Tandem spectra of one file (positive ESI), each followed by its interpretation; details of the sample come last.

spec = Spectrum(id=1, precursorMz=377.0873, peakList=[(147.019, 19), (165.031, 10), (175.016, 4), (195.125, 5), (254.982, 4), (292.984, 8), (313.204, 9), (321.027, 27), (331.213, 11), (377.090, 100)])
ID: Precursor loses C4H8 to 321.027. RT = 129 s

spec = Spectrum(id=2, precursorMz=719.5658, peakList=[(125.001, 1), (184.073, 44, "C5H15NO4P+"), (363.345, 1), (447.332, 1), (465.343, 20, "C23H50N2O5P+"), (659.264, 22), (701.557, 6, "C39H78N2O6P+"), (719.566, 100, "precursor")])
ID: Likely formula C39H79N2O7P ([M+H]+, ion C39H80N2O7P+). (p = 0.89). RT = 294 s

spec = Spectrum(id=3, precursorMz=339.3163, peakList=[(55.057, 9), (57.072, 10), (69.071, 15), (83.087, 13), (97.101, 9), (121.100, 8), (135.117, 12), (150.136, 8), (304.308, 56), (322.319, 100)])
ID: By mass alone: 135.117 C10H15+, 121.100 C9H13+, 97.101 C7H13+. RT = 273 s

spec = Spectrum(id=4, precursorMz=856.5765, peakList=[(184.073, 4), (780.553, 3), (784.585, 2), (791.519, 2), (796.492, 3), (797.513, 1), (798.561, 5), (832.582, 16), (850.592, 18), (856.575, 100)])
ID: Ion formula probably C44H83NNaO13+. Another ion of the same compound would help confirm this. RT = 312 s

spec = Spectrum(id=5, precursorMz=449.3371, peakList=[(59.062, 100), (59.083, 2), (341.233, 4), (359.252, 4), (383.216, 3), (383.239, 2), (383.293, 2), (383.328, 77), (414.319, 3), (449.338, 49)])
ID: Ion formula C26H45N2O4+; adduct and structure open. Another ion of the same compound would help confirm this. RT = 206 s

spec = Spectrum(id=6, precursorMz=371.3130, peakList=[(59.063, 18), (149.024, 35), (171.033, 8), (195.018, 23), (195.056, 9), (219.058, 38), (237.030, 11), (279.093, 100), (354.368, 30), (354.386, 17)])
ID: Likely formula C22H42O4 ([M+H]+, ion C22H43O4+). Some main peaks are unassigned, so the spectrum may be mixed. RT = 306 s

spec = Spectrum(id=7, precursorMz=551.3287, peakList=[(57.073, 2), (327.080, 20, "C18H16O4P+"), (383.140, 37, "C22H24O4P+"), (397.424, 2), (439.202, 79, "C26H32O4P+"), (495.238, 5), (495.266, 49, "C30H40O4P+"), (551.328, 100, "precursor")])
ID: Tentatively bis(2,4-ditert-butylphenyl) phenyl phosphate, CC(C)(C)c1ccc(OP(=O)(Oc2ccccc2)Oc2ccc(C(C)(C)C)cc2C(C)(C)C)c(C(C)(C)C)c1 (C34H47O4P, [M+H]+). Class: Organic phosphoric acids and derivatives. (p = 0.55). RT = 342 s.
Possible structures for C34H47O4P [M+H]+ (probability): bis(2,4-ditert-butylphenyl) phenyl phosphate, CC(C)(C)c1ccc(OP(=O)(Oc2ccccc2)Oc2ccc(C(C)(C)C)cc2C(C)(C)C)c(C(C)(C)C)c1 (0.55); something else (0.45)

spec = Spectrum(id=8, precursorMz=612.5188, peakList=[(279.232, 13, "C18H31O2+"), (391.357, 14, "C26H47O2+"), (405.373, 11, "C27H49O2+"), (435.346, 19), (559.473, 47, "C36H63O4+"), (577.483, 100, "C36H65O5+"), (589.325, 18), (589.430, 32), (595.494, 65, "C36H67O6+"), (612.518, 19, "precursor")])
ID: Likely formula C36H66O6 ([M+NH4]+, ion C36H70NO6+). (p = 0.86). RT = 138 s

spec = Spectrum(id=9, precursorMz=441.2955, peakList=[(149.024, 100, "C8H5O3+"), (167.035, 5), (209.080, 3), (279.160, 6, "C16H23O4+"), (391.284, 25), (441.297, 57, "precursor")])
ID: Likely formula C26H42O4 ([M+Na]+, ion C26H42NaO4+). Class: Benzene and substituted derivatives. Another ion of the same compound would help confirm this. (p = 0.86). RT = 296 s

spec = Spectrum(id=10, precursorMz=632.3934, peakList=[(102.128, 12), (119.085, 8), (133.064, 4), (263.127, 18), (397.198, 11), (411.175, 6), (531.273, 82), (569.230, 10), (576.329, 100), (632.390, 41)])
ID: By mass alone: 119.085 C9H11+, 102.128 C6H16N+. RT = 133 s

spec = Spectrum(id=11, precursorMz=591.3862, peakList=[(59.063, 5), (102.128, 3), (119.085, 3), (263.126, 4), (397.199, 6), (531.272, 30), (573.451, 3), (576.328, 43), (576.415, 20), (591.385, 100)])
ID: Ion formula probably C29H60KO9+. Another ion of the same compound would help confirm this. RT = 123 s

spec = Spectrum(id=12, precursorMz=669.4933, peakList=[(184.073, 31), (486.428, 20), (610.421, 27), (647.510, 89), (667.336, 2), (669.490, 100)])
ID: Ion formula C35H71N2NaO6P+; adduct and structure open. RT = 265 s

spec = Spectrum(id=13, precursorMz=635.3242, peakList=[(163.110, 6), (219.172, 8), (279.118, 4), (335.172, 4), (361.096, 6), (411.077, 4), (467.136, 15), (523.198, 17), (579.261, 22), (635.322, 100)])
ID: Precursor loses C4H8 to 579.261. RT = 224 s

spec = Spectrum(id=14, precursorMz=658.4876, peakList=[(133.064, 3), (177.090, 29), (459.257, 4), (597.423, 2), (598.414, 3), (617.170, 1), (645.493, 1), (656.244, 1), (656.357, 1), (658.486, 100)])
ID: Formula candidates: C36H68NO9+ (score 0.37, explains 60%). RT = 225 s

spec = Spectrum(id=15, precursorMz=661.5250, peakList=[(264.268, 11, "C18H34N+"), (280.266, 5), (445.365, 15), (502.497, 37, "C34H64NO+"), (520.508, 100, "C34H66NO2+"), (600.474, 6, "C34H67NO5P+"), (643.516, 14, "C36H72N2O5P+"), (661.527, 85, "precursor")])
ID: Likely the lipid PE-Cer 34:1;O2 (C36H73N2O6P, [M+H]+). (p = 0.73). RT = 360 s

spec = Spectrum(id=16, precursorMz=850.5920, peakList=[(184.073, 28, "C5H15NO4P+"), (667.519, 2), (784.581, 65, "C44H83NO8P+"), (791.517, 5, "C45H76O9P+"), (802.591, 35), (832.583, 67, "C48H83NO8P+"), (850.591, 100, "precursor")])
ID: A weak lead: PC 40:6;O, C48H84NO9P, [M+H]+. (p = 0.62). RT = 312 s

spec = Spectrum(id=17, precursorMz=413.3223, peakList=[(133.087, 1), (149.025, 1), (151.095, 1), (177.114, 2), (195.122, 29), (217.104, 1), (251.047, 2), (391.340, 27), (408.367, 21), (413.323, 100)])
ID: Ion formula probably C22H46NaO5+. Another ion of the same compound would help confirm this. RT = 160 s

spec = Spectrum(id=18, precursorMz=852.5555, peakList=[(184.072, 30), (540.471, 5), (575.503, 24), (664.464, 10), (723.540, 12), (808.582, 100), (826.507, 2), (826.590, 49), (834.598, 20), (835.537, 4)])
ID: Ion formula probably C43H83NO13P+. This scan alone may not settle the call. RT = 318 s

spec = Spectrum(id=19, precursorMz=728.5157, peakList=[(184.074, 28, "C5H15NO4P+"), (468.479, 2), (492.479, 2), (498.488, 11, "C31H64NO3+"), (565.248, 2), (621.314, 2), (622.481, 17), (681.374, 3), (681.553, 48), (728.523, 100, "precursor")])
ID: Ion formula probably C40H75NO8P+. This scan alone may not settle the call. (p = 0.78). RT = 310 s

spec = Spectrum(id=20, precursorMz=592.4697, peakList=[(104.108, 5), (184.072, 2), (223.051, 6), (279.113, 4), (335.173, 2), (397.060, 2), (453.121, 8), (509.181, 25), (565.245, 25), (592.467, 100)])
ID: Ion formula probably C32H67NO6P+. RT = 287 s

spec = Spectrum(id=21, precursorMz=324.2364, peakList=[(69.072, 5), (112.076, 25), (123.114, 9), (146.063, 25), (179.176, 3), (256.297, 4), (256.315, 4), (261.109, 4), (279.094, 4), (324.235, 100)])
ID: By mass alone: 112.076 C6H10NO+. RT = 213 s

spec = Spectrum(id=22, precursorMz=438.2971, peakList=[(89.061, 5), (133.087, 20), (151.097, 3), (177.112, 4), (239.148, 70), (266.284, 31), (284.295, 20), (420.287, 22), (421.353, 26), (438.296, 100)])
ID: Ion formula probably C21H45NO6P+. RT = 121 s

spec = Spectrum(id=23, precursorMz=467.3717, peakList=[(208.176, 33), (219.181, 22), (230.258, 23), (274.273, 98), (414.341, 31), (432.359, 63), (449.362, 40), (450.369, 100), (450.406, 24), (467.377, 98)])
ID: Precursor loses H2O to 449.362. RT = 134 s

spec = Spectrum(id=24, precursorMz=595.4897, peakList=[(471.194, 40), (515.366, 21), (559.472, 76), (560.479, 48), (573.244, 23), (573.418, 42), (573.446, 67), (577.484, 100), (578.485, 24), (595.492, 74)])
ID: Ion formula probably C36H67O6+. This scan alone may not settle the call. RT = 135 s

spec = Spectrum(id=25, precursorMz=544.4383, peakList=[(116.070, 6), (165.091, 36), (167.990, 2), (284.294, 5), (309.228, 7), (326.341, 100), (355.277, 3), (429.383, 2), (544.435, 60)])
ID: By mass alone: 116.070 C5H10NO2+. Formula candidates: C31H62NO4S+ (score 0.30, explains 86%). RT = 264 s

spec = Spectrum(id=26, precursorMz=822.5609, peakList=[(184.073, 29, "C5H15NO4P+"), (763.484, 3), (796.547, 4, "C44H79NO9P+"), (804.551, 79, "C46H79NO8P+"), (814.557, 45), (822.561, 100, "precursor")])
ID: Likely the lipid PC 38:6;O (C46H80NO9P, [M+H]+). (p = 0.78). RT = 270 s

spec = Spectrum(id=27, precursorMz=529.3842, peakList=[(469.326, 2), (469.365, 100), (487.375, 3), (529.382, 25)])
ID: Precursor loses C2H4O2 to 469.365. Formula candidates: C28H53N2O7+ (score 0.16, explains 87%). RT = 344 s

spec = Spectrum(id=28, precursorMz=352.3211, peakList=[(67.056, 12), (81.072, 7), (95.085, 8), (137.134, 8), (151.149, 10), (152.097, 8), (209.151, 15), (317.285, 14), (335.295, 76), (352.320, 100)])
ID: Precursor loses NH3 to 335.295, H2O + NH3 to 317.285. Formula candidates: C22H42NO2+ (score 0.87, explains 44%). Top candidate: [M+H]+ of C22H41NO2. If C22H42NO2+: fragment formulas: 335.295 C22H39O2+, 317.285 C22H37O+, 151.149 C11H19+, 95.085 C7H11+. RT = 142 s

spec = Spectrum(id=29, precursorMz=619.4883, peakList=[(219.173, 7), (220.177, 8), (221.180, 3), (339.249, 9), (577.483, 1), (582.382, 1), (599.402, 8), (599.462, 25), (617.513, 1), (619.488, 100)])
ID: Ion formula C36H68NaO6+; adduct and structure open. Another ion of the same compound would help confirm this. RT = 194 s

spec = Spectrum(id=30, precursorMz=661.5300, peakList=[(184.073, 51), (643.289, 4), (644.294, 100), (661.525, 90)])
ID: Ion formula C36H74N2O6P+; adduct and structure open. This scan alone may not settle the call. RT = 288 s

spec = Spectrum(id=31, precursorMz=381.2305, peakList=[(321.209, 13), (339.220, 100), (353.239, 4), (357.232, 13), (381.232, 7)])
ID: Precursor loses C2H2O to 339.220, C2H4O2 to 321.209. RT = 144 s

spec = Spectrum(id=32, precursorMz=772.5447, peakList=[(184.073, 13, "C5H15NO4P+"), (360.324, 65), (435.399, 1), (697.653, 4), (772.547, 100, "precursor")])
ID: A weak lead: PC 34:3;O, C42H78NO9P, [M+H]+. Another ion of the same compound would help confirm this. (p = 0.59). RT = 273 s

spec = Spectrum(id=33, precursorMz=705.5505, peakList=[(184.073, 35, "C5H15NO4P+"), (352.358, 12, "C23H46NO+"), (687.539, 1), (687.560, 2), (697.519, 2), (705.555, 100, "precursor")])
ID: A weak lead: SM 33:1;O3, C38H77N2O7P, [M+H]+. (p = 0.56). RT = 314 s

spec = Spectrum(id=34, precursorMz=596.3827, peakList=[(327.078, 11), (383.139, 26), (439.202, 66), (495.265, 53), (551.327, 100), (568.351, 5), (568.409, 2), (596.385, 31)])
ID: Precursor loses C2H7N to 551.327. Formula candidates: C29H60NO7P2+ (score 0.44, explains 87%). RT = 342 s

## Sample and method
Run details: run type: pooled QC
Dataset: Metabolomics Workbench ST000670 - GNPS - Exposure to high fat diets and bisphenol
